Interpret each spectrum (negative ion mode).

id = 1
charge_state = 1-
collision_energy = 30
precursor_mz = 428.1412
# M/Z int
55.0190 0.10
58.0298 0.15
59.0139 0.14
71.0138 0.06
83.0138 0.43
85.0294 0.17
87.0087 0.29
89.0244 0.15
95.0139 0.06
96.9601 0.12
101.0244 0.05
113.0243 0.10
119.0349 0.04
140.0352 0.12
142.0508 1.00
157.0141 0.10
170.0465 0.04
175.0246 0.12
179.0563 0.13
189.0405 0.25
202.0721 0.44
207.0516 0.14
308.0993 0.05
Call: [M+HCOO]- of C14H25NO11; a weak lead is Glycan Lacto-N-biose, CC(=O)NC1C(O)OC(CO)C(O)C1OC1OC(CO)C(O)C(O)C1O or something close to it. Eluted at 53 s.
Fragment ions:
  55.0190 = C3H3O-
  58.0298 = C2H4NO-
  59.0139 = C2H3O2-
  71.0138 = C3H3O2-
  83.0138 = C4H3O2-
  85.0294 = C4H5O2-
  87.0087 = C3H3O3-
  89.0244 = C3H5O3-
  95.0139 = C5H3O2-
  101.0244 = C4H5O3-
  113.0243 = C5H5O3-
  119.0349 = C4H7O4-
  140.0352 = C6H6NO3-
  142.0508 = C6H8NO3-
  157.0141 = C6H5O5-
  170.0465 = C7H8NO4-
  175.0246 = C6H7O6-
  179.0563 = C6H11O6-
  189.0405 = C7H9O6-
  202.0721 = C8H12NO5-
  207.0516 = C7H11O7-
  308.0993 = C11H18NO9-
Candidates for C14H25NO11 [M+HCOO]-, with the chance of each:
  Glycan Lacto-N-biose, CC(=O)NC1C(O)OC(CO)C(O)C1OC1OC(CO)C(O)C(O)C1O (0.53)
  GlcNAcbeta1-3Galbeta, CC(=O)NC1C(OC2C(O)C(O)OC(CO)C2O)OC(CO)C(O)C1O (0.09)
  beta-GalNAc-(1->4)-Gal, CC(=O)NC1C(OC2C(CO)OC(O)C(O)C2O)OC(CO)C(O)C1O (0.06)
  CC(=O)NC(C=O)C(OC1OC(CO)C(O)C(O)C1O)C(O)C(O)CO (0.05)
  alpha-Galf-(1->3)-GlcpNAc, CC(=O)NC1C(O)OC(CO)C(O)C1OC1OC(C(O)CO)C(O)C1O (0.03)
  none of these (0.24)

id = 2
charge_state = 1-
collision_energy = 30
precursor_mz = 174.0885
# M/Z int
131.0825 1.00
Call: Likely Citrulline, NC(=O)NCCCC(N)C(=O)O (C6H13N3O3, [M-H]-). Likely class: Carboxylic acids and derivatives. Eluted at 47 s.
Fragment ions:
  131.0825 = C5H11N2O2- (loss of HNCO)
Candidates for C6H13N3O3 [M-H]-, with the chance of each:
  Citrulline, NC(=O)NCCCC(N)C(=O)O (0.75)
  none of these (0.25)

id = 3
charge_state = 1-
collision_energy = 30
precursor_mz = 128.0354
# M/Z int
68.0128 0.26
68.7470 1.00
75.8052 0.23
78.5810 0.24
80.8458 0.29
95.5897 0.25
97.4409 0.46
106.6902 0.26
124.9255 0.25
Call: Composition C5H6NO3-; not identified further. May be an in-source fragment. Some main peaks are unassigned, so the spectrum may be mixed. Eluted at 53 s.

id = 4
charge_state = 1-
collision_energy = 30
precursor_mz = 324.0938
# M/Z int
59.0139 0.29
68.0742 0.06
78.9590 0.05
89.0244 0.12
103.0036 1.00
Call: Ion C11H18NO10-, likely [M-H]- of C11H19NO10; structure open. Eluted at 53 s.
Fragment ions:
  59.0139 = C2H3O2-
  89.0244 = C3H5O3-
  103.0036 = C3H3O4-

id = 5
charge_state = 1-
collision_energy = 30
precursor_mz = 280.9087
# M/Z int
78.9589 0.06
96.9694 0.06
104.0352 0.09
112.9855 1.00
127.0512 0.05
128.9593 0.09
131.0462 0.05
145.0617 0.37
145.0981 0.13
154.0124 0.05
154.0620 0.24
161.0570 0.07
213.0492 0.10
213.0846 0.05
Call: Reads as salt cluster ion (C4H2O6F3K2-). Eluted at 45 s.

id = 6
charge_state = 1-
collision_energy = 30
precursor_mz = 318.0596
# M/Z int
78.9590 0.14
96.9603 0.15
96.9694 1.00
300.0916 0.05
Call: [M-H]- of C8H18NO10P; best candidate, uncertain: O=C(O)C(COP(=O)(O)O)NCC(O)C(O)C(O)CO. Eluted at 50 s.
Fragment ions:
  78.9590 = O3P-
  96.9694 = H2O4P-
Candidates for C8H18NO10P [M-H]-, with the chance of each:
  O=C(O)C(COP(=O)(O)O)NCC(O)C(O)C(O)CO (0.53)
  none of these (0.47)

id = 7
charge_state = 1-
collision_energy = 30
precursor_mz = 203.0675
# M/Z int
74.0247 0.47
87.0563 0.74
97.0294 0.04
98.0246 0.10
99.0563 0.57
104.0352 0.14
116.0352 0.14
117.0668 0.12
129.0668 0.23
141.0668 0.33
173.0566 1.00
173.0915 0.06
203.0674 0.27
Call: [M-H]- of C7H12N2O5; a weak lead is 2-[(2-acetamidoacetyl)amino]-3-hydroxypropanoic acid, CC(=O)NCC(=O)NC(CO)C(=O)O or something close to it. Likely class: Carboxylic acids and derivatives. Eluted at 51 s.
Fragment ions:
  74.0247 = C2H4NO2-
  87.0563 = C3H7N2O-
  97.0294 = C5H5O2-
  98.0246 = C4H4NO2-
  99.0563 = C4H7N2O-
  104.0352 = C3H6NO3- (loss of C4H5NO2)
  116.0352 = C4H6NO3- (loss of C3H5NO2)
  117.0668 = C4H9N2O2- (loss of C3H2O3)
  129.0668 = C5H9N2O2- (loss of C2H2O3)
  141.0668 = C6H9N2O2- (loss of CH2O3)
  173.0566 = C6H9N2O4- (loss of CH2O)
  203.0674 = C7H11N2O5- precursor
Candidates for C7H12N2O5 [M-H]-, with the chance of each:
  2-[(2-acetamidoacetyl)amino]-3-hydroxypropanoic acid, CC(=O)NCC(=O)NC(CO)C(=O)O (0.67)
  none of these (0.33)

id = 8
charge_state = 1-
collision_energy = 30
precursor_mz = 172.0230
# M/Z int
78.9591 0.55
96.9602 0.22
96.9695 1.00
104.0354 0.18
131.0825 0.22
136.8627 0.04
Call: Likely inorganic or metal-containing ion. The spectrum may be mixed. Eluted at 46 s.

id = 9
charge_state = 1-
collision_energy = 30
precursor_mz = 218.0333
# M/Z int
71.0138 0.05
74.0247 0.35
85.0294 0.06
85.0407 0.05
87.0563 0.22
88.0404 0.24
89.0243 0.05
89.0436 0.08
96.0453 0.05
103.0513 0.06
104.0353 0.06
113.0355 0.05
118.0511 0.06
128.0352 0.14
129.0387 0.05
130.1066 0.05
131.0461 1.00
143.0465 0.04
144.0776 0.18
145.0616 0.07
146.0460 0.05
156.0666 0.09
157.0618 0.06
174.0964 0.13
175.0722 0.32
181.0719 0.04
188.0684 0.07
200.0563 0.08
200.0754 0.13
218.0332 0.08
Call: Unassigned. Eluted at 48 s.

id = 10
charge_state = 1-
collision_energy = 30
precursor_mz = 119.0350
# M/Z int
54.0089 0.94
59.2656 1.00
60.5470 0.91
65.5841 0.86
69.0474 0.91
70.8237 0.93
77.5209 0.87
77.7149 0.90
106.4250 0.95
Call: Best ion formula, uncertain: C4H7O4-. May be an in-source fragment. Some main peaks are unassigned, so the spectrum may be mixed. Eluted at 52 s.

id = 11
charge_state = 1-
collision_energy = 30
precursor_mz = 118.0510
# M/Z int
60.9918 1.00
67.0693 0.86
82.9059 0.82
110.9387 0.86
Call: Ion C4H8NO3-, likely [M-H]- of C4H9NO3; structure open. Some main peaks are unassigned, so the spectrum may be mixed. Eluted at 47 s.

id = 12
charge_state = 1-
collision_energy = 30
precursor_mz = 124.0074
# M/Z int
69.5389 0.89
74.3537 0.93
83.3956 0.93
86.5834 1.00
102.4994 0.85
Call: Composition C2H6NO3S-; not identified further. This scan alone may not settle the call. Some main peaks are unassigned, so the spectrum may be mixed. Eluted at 52 s.

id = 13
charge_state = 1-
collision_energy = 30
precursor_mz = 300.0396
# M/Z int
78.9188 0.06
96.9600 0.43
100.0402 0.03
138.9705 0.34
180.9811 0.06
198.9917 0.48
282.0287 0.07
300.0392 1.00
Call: Likely N-Acetylglucosamine 6-sulfate, CC(=O)NC1C(O)OC(COS(=O)(=O)O)C(O)C1O (C8H15NO9S, [M-H]-). Likely class: Organooxygen compounds. Eluted at 49 s.
Fragment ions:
  96.9600 = HO4S- hydrogen sulfate
  100.0402 = C4H6NO2-
  138.9705 = C2H3O5S-
  180.9811 = C4H5O6S-
  198.9917 = C4H7O7S-
  282.0287 = C8H12NO8S- (loss of H2O)
  300.0392 = C8H14NO9S- precursor
Candidates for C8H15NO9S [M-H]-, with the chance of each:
  N-Acetylglucosamine 6-sulfate, CC(=O)NC1C(O)OC(COS(=O)(=O)O)C(O)C1O (0.71)
  N-Acetylgalactosamine 6-sulfate, CC(=O)NC(C=O)C(O)C(O)C(O)COS(=O)(=O)O (0.03)
  none of these (0.26)

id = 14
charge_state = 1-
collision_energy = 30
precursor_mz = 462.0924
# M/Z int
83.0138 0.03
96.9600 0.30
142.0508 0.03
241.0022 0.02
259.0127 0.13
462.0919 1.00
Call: [M-H]- of C14H25NO14S; a weak lead is beta-Galp3S-(1->3-)-GalpNAc, CC(=O)NC1C(O)OC(CO)C(O)C1OC1OC(CO)C(O)C(OS(=O)(=O)O)C1O or something close to it. Eluted at 49 s.
Fragment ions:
  83.0138 = C4H3O2-
  96.9600 = HO4S-
  142.0508 = C6H8NO3-
  241.0022 = C6H9O8S-
  259.0127 = C6H11O9S-
  462.0919 = C14H24NO14S- precursor
Candidates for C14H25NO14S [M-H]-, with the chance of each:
  beta-Galp3S-(1->3-)-GalpNAc, CC(=O)NC1C(O)OC(CO)C(O)C1OC1OC(CO)C(O)C(OS(=O)(=O)O)C1O (0.37)
  CC(=O)NC1C(OC2C(O)C(O)OC(CO)C2O)OC(CO)C(O)C1OS(=O)(=O)O (0.04)
  none of these (0.59)

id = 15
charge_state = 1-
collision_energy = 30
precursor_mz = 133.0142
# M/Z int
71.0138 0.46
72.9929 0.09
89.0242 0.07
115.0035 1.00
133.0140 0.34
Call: Likely Malic acid, O=C(O)CC(O)C(=O)O (C4H6O5, [M-H]-). Eluted at 50 s.
Fragment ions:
  71.0138 = C3H3O2- (loss of CH2O3)
  72.9929 = C2HO3- (loss of C2H4O2)
  89.0242 = C3H5O3- (loss of CO2)
  115.0035 = C4H3O4- (loss of H2O)
  133.0140 = C4H5O5- precursor
Candidates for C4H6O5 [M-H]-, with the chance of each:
  Malic acid, O=C(O)CC(O)C(=O)O (0.83)
  2,3-dihydroxy-4-oxobutanoic acid, O=CC(O)C(O)C(=O)O (0.03)
  none of these (0.14)

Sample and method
Instrument: Thermo Scientific Q Exactive Plus
Repository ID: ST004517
